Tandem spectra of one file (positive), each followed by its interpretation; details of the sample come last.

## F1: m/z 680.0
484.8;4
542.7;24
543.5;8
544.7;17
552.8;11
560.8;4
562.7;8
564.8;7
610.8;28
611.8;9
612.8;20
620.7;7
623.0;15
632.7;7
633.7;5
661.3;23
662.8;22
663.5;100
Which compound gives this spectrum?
Reads as inorganic or metal-containing ion. Estimated probability 0.65. Eluted at 2811 s.

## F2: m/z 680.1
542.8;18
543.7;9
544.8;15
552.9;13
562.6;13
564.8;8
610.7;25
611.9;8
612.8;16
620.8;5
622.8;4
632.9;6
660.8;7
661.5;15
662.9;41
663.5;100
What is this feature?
Reads as inorganic or metal-containing ion. Estimated probability 0.65. Eluted at 2839 s.

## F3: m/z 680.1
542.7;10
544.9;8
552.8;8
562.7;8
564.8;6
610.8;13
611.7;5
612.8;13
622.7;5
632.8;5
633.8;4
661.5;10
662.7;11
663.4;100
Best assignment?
Reads as inorganic or metal-containing ion. Estimated probability 0.65. Eluted at 2844 s.

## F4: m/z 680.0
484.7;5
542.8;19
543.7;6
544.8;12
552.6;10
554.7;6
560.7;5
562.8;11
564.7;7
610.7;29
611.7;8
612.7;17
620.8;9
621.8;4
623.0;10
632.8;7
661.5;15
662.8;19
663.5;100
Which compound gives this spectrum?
Reads as inorganic or metal-containing ion. Estimated probability 0.65. Eluted at 2884 s.

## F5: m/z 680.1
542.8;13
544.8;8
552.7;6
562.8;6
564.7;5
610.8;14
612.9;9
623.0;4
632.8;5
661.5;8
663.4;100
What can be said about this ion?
Reads as inorganic or metal-containing ion. Estimated probability 0.65. Eluted at 2895 s.

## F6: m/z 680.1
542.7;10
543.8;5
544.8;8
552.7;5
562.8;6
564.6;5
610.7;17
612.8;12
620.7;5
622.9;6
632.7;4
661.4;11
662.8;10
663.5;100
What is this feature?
Reads as inorganic or metal-containing ion. Estimated probability 0.65. Eluted at 2902 s.

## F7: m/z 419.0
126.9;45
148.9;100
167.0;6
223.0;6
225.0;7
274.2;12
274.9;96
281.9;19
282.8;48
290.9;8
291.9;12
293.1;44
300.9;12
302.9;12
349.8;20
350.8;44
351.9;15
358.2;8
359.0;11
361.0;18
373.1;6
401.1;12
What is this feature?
Reads as inorganic or metal-containing ion. Estimated probability 0.65. Eluted at 2939 s.

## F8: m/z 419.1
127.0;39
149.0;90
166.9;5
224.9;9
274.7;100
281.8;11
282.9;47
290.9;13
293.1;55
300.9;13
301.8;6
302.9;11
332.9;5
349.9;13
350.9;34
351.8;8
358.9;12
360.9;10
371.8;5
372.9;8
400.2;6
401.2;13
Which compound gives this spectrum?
Reads as inorganic or metal-containing ion. Estimated probability 0.65. Eluted at 2947 s.

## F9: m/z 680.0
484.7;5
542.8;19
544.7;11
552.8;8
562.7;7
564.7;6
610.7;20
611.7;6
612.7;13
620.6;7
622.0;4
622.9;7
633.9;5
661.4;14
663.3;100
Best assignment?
Reads as inorganic or metal-containing ion. Estimated probability 0.65. Eluted at 2957 s.

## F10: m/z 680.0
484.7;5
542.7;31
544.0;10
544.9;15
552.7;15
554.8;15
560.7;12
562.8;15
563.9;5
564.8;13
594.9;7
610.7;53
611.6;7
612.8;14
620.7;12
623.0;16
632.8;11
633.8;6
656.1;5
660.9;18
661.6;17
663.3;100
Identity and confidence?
Reads as inorganic or metal-containing ion. Estimated probability 0.65. Eluted at 2998 s.

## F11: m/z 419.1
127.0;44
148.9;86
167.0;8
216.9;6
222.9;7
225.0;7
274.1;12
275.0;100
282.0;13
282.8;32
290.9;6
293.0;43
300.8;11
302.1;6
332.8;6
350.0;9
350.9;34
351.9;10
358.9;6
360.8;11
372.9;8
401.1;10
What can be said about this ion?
Reads as inorganic or metal-containing ion. Estimated probability 0.65. Eluted at 3002 s.

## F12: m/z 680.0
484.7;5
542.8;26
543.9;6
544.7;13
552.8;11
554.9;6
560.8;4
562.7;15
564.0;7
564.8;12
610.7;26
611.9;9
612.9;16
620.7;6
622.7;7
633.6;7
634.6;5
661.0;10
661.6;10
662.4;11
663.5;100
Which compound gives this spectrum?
Reads as inorganic or metal-containing ion. Estimated probability 0.65. Eluted at 3008 s.

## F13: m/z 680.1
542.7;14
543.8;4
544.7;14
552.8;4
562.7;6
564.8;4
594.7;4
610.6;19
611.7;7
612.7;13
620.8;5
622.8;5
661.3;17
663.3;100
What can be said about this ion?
Reads as inorganic or metal-containing ion. Estimated probability 0.65. Eluted at 3015 s.

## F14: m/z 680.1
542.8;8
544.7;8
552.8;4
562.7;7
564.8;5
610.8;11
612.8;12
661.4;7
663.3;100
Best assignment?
Reads as inorganic or metal-containing ion. Estimated probability 0.65. Eluted at 3025 s.

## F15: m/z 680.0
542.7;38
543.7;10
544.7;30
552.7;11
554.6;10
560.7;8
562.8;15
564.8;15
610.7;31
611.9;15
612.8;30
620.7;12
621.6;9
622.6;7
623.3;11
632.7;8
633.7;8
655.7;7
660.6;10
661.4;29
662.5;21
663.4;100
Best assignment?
Reads as inorganic or metal-containing ion. Estimated probability 0.65. Eluted at 3031 s.

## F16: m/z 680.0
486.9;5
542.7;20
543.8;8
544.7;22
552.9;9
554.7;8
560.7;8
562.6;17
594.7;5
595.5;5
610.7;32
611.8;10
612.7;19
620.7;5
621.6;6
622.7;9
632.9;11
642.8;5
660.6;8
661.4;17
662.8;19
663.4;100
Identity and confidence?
Reads as inorganic or metal-containing ion. Estimated probability 0.65. Eluted at 3047 s.

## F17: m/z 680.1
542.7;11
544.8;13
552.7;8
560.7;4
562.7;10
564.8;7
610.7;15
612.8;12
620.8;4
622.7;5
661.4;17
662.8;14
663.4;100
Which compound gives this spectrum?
Reads as inorganic or metal-containing ion. Estimated probability 0.65. Eluted at 3058 s.

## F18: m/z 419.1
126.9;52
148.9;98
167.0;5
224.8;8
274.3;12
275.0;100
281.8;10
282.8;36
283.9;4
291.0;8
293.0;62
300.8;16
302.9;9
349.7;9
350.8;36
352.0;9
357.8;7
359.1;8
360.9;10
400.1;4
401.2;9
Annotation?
Reads as inorganic or metal-containing ion. Estimated probability 0.65. Eluted at 3060 s.

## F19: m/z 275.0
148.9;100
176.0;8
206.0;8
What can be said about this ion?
Reads as inorganic or metal-containing ion. Estimated probability 0.65. Eluted at 3061 s.

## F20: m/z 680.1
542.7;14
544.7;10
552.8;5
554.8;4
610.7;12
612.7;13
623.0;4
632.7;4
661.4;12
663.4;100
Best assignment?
Reads as inorganic or metal-containing ion. Estimated probability 0.65. Eluted at 3075 s.

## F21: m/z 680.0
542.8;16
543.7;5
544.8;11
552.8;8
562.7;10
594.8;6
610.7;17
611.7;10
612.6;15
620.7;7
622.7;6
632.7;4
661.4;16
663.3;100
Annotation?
Reads as inorganic or metal-containing ion. Estimated probability 0.65. Eluted at 3081 s.

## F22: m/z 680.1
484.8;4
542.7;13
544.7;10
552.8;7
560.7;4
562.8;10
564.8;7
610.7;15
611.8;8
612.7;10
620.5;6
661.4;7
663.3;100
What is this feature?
Reads as inorganic or metal-containing ion. Estimated probability 0.65. Eluted at 3086 s.

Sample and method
Sample origin: Pelagomonas sp.
Acquired on: LTQ XL
Preparation in this study: Total lipid extracts of phytoplankton cultures analysed by LC-MS on an LTQ XL in positive ion mode.
Method: LTQ XL, positive mode
Extract: total lipid extract
Medium: iron-free medium
Strain: CCMP1756
Project: Eukaryotic marine phytoplankton cultures total lipid extracts positive mode
Keywords: intact polar lipids, eukaryotic marine phytoplankton, phytoplankton cultures, lipids
